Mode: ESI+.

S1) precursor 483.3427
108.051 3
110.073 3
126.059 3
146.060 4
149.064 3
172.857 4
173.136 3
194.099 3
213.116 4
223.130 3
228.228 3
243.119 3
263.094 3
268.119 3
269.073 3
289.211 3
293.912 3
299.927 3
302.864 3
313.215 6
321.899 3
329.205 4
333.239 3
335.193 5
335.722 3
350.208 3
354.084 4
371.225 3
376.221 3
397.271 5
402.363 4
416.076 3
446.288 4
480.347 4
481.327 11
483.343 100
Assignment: Tentative composition C29H48NaO4+. A better scan would help confirm this. RT 6.6 min.

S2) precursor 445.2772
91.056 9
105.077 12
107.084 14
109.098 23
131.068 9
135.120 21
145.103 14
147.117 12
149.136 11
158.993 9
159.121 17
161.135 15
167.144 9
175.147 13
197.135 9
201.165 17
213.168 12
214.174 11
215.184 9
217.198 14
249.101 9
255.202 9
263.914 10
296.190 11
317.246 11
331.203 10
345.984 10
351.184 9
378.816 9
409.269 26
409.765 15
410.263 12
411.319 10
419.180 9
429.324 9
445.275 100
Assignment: Tentative composition C27H41O3S+. RT 6.8 min.

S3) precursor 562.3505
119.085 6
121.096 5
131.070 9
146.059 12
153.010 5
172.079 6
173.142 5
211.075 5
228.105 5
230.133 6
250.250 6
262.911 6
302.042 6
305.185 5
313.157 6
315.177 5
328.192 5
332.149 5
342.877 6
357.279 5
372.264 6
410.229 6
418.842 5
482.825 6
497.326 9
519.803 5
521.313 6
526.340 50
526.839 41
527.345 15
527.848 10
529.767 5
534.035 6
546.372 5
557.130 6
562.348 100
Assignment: Fragments with one fitting formula: 121.096 C4H13N2O2+, 119.085 C9H11+. RT 6.9 min.

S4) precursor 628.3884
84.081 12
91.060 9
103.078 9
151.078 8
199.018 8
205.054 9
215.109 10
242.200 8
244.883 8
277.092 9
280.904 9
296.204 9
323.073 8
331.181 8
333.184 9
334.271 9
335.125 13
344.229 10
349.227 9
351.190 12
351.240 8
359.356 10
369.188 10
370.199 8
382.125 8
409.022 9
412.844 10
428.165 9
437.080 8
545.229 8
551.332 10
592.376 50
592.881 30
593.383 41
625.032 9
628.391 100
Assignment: Fragments with one fitting formula: 84.081 C5H10N+. Possible markers: 84.081 (lysine or pipecolate immonium). RT 6.9 min.

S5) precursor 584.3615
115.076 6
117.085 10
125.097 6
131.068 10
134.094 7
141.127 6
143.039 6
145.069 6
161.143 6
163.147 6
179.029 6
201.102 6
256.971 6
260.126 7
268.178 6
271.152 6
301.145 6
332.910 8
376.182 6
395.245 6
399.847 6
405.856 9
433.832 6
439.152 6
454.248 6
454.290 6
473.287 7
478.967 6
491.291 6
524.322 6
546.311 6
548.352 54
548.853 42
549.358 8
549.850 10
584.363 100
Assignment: Fragments with one fitting formula: 163.147 C12H19+, 125.097 C8H13O+, 115.076 C6H11O2+. RT 6.9 min.

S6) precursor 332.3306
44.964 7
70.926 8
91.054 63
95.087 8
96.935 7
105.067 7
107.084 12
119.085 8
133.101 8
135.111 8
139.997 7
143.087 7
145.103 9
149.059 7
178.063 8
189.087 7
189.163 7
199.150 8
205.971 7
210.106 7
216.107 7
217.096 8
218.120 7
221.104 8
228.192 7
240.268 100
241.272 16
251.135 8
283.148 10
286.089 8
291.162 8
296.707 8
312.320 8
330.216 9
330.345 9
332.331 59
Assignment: [M]+ of C23H42N; a weak lead is Benzyl-dimethyl-tetradecylammonium, CCCCCCCCCCCCCC[N+](C)(C)Cc1ccccc1 or something close to it. Likely class: Benzene and substituted derivatives. RT 7.0 min.
Fragment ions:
  m/z 332.331 C23H42N+ (precursor)
  m/z 240.268 C16H34N+ (C7H8 lost)
  m/z 189.163 C14H21+
  m/z 133.101 C10H13+
  m/z 119.085 C9H11+
  m/z 91.054 C7H7+
Candidates, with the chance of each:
  56% Benzyl-dimethyl-tetradecylammonium, CCCCCCCCCCCCCC[N+](C)(C)Cc1ccccc1 as [M]+
  5% Piptamine(antibiotic), CCCCCCCCCCCCCCCN(C)Cc1ccccc1 as [M+H]+
  4% N-benzylhexadecan-1-amine, CCCCCCCCCCCCCCCCNCc1ccccc1 as [M+H]+
  35% something else

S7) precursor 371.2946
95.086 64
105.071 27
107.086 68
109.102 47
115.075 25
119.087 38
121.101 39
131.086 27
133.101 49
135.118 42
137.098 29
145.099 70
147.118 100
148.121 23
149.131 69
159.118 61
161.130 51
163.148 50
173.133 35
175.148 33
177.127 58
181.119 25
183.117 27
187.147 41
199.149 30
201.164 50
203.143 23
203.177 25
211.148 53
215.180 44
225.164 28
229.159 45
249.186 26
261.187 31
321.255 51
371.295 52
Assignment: Likely Methyl Deoxycholate, COC(=O)CCC(C)C1CCC2C3CCC4CC(O)CCC4(C)C3CC(O)C12C or a close isomer (C25H42O4, [M+H-2H2O]+). Likely class: Steroids and steroid derivatives. RT 7.0 min.
Fragment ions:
  m/z 371.295 C25H39O2+ (precursor)
  m/z 321.255 C24H33+ (CH6O2 lost)
  m/z 249.186 C16H25O2+
  m/z 229.159 C16H21O+
  m/z 225.164 C17H21+
  m/z 215.180 C16H23+
  m/z 211.148 C16H19+
  m/z 203.143 C14H19O+
  m/z 201.164 C15H21+
  m/z 199.149 C15H19+
  m/z 187.147 C14H19+
  m/z 183.117 C14H15+
  m/z 177.127 C12H17O+
  m/z 175.148 C13H19+
  m/z 173.133 C13H17+
  m/z 163.148 C12H19+
  m/z 147.118 C11H15+
  m/z 135.118 C10H15+
  m/z 133.101 C10H13+
  m/z 131.086 C10H11+
  m/z 121.101 C9H13+
  m/z 115.075 C6H11O2+
  m/z 109.102 C8H13+
  m/z 107.086 C8H11+
  m/z 95.086 C7H11+
Candidates, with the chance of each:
  39% Methyl Deoxycholate, COC(=O)CCC(C)C1CCC2C3CCC4CC(O)CCC4(C)C3CC(O)C12C as [M+H-2H2O]+
  6% COC(=O)CCC(C)C1CCC2C3C(O)CC4CC(O)CCC4(C)C3CCC12C as [M+H-2H2O]+
  5% COC(=O)CCC(C)C1CCC2C3CCC4C=CCCC4(C)C3CC(O)C12C as [M+H-H2O]+
  5% COC(=O)CCC(C)C1CCC2C3CCC4CC(O)CCC4(C)C3C(O)CC12C as [M+H-2H2O]+
  3% CC(CCC(=O)O)C1(C)CCC2C3C(O)CC4CC(O)CCC4(C)C3CCC21C as [M+H-2H2O]+
  42% something else

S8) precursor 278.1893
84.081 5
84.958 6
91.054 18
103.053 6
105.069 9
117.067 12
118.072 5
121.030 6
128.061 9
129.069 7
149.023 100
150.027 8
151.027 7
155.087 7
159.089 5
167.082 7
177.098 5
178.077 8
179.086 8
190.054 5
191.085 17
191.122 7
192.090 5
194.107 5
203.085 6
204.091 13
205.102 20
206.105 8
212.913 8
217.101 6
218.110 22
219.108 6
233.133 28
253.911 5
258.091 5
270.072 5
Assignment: The ion is C20H24N+. Some main peaks are unassigned, so the spectrum may be mixed. RT 7.1 min.

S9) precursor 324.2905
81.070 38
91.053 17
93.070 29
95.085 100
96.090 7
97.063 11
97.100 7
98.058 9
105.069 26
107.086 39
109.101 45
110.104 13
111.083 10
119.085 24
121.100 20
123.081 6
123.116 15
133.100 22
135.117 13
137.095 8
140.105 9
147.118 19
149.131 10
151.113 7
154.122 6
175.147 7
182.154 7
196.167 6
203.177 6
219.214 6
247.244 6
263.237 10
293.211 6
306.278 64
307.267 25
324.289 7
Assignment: Likely formula C20H37NO2 ([M+H]+, ion C20H38NO2+). RT 7.2 min.
Fragment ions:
  m/z 324.289 C20H38NO2+ (precursor)
  m/z 306.278 C20H36NO+ (H2O lost)
  m/z 263.237 C18H31O+ (C2H7NO lost)
  m/z 182.154 C11H20NO+
  m/z 154.122 C9H16NO+
  m/z 137.095 C9H13O+
  m/z 135.117 C10H15+
  m/z 123.116 C9H15+
  m/z 123.081 C8H11O+
  m/z 121.100 C9H13+
  m/z 119.085 C9H11+
  m/z 109.101 C8H13+
  m/z 107.086 C8H11+
  m/z 105.069 C8H9+
  m/z 97.100 C7H13+
  m/z 95.085 C7H11+
  m/z 93.070 C7H9+
  m/z 91.053 C7H7+
  m/z 81.070 C6H9+

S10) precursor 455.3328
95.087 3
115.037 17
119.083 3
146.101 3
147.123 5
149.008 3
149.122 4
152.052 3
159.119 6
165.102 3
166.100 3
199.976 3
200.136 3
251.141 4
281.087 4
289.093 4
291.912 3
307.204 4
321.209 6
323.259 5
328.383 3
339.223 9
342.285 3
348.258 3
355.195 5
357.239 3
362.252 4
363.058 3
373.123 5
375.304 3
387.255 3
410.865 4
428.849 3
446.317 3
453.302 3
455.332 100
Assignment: Tentative composition C24H48NaO6+. A better scan would help confirm this. RT 7.2 min.

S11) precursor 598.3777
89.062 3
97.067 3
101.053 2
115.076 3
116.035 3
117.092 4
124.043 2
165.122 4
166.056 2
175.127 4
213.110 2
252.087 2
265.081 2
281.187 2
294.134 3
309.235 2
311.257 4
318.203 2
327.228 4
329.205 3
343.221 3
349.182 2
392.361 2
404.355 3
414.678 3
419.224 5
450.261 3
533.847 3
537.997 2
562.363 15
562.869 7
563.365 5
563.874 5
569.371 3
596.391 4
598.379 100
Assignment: Fragments with one fitting formula: 165.122 C6H17N2O3+, 115.076 C6H11O2+. RT 7.4 min.

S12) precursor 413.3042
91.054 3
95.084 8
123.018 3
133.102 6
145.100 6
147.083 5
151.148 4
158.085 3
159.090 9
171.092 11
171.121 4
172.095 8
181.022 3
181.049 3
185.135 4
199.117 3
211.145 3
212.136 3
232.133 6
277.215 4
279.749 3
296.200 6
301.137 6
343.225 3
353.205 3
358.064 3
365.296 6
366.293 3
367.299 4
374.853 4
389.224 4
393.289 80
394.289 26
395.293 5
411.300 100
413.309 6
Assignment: Tentative composition C27H41O3+. Some main peaks are unassigned, so the spectrum may be mixed. RT 7.6 min.

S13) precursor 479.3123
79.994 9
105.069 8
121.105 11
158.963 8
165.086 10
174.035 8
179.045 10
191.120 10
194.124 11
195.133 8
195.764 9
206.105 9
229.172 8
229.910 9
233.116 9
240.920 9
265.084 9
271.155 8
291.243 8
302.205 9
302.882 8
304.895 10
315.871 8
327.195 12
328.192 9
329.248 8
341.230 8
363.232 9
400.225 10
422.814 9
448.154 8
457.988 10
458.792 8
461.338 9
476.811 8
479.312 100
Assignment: Tentative composition C29H44NaO4+. A better scan would help confirm this. RT 7.6 min.

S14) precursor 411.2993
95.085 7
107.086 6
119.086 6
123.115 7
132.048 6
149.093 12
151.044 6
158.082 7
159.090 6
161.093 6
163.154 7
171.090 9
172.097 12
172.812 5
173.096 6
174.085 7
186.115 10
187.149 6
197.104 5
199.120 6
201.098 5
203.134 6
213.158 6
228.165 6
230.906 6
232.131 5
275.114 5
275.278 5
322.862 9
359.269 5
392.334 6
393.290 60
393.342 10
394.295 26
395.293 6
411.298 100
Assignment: Likely formula C26H38N2O2 ([M+H]+, ion C26H39N2O2+). A better scan would help confirm this. RT 7.6 min.
Fragment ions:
  m/z 411.298 C26H39N2O2+ (precursor)
  m/z 393.290 C26H37N2O+ (H2O lost)
  m/z 359.269 C22H35N2O2+ (C4H4 lost)
  m/z 186.115 C12H14N2+•
  m/z 173.096 C12H13O+
  m/z 119.086 C9H11+
  m/z 107.086 C8H11+
  m/z 95.085 C7H11+

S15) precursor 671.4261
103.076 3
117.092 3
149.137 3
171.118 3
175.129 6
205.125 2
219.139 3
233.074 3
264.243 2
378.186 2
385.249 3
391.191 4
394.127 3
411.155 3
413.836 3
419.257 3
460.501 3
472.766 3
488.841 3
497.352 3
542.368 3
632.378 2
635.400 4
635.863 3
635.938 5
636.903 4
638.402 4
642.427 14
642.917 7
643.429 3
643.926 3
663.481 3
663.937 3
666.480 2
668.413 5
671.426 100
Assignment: Fragments with one fitting formula: 171.118 C13H15+, 117.092 C6H13O2+, 103.076 C5H11O2+. RT 7.6 min.

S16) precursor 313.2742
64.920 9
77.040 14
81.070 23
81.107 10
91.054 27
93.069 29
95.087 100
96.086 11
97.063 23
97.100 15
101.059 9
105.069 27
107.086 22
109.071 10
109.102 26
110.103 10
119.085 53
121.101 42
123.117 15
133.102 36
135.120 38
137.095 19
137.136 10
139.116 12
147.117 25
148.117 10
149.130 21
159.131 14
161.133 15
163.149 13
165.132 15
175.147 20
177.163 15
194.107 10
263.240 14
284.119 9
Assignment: Tentative composition C19H37O3+. RT 7.7 min.
Fragment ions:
  m/z 163.149 C12H19+
  m/z 161.133 C12H17+
  m/z 147.117 C11H15+
  m/z 137.095 C9H13O+
  m/z 133.102 C10H13+
  m/z 123.117 C9H15+
  m/z 121.101 C9H13+
  m/z 119.085 C9H11+
  m/z 109.102 C8H13+
  m/z 107.086 C8H11+
  m/z 105.069 C8H9+
  m/z 101.059 C5H9O2+
  m/z 95.087 C7H11+
  m/z 91.054 C7H7+
  m/z 81.070 C6H9+

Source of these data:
Source: Mus musculus
MS platform: maXis
Study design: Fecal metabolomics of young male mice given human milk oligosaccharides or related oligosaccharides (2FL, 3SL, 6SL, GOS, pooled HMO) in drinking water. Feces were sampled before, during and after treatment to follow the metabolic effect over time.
Sample: treatment stage: Treatment; time: day of treatment: d4; treatment: GOS in drinking water; material: feces; method: C18 reverse phase, positive ESI LC-MS/MS
Tags: Metabolomics
Repository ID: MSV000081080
